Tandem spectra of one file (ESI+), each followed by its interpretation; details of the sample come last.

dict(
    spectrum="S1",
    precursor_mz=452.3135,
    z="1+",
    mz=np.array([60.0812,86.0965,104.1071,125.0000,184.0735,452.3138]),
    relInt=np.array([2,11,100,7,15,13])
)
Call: Ion C22H47NO6P+, likely [M+H]+ of C22H46NO6P; structure open. Estimated probability 0.94. Eluted at 329 s.
Assigned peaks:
m/z 86.0965 C5H12N+
m/z 104.1071 C5H14NO+
m/z 125.0000 C2H6O4P+
m/z 184.0735 C5H15NO4P+
m/z 452.3138 precursor

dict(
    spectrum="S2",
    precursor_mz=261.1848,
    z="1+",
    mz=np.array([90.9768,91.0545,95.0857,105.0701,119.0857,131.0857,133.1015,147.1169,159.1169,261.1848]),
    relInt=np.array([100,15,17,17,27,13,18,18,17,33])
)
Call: Ion formula C17H25O2+; adduct and structure open. A better scan would help confirm this. Estimated probability 0.97. Eluted at 329 s.
Assigned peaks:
m/z 91.0545 C7H7+
m/z 95.0857 C7H11+
m/z 105.0701 C8H9+
m/z 119.0857 C9H11+
m/z 131.0857 C10H11+
m/z 133.1015 C10H13+
m/z 147.1169 C11H15+
m/z 159.1169 C12H15+
m/z 261.1848 precursor

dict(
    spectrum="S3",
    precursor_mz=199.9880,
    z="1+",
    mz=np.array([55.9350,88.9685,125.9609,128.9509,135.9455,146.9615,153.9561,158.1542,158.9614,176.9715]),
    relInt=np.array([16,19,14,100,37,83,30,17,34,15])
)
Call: Likely inorganic or metal-containing ion. Estimated probability 0.80. Eluted at 330 s.
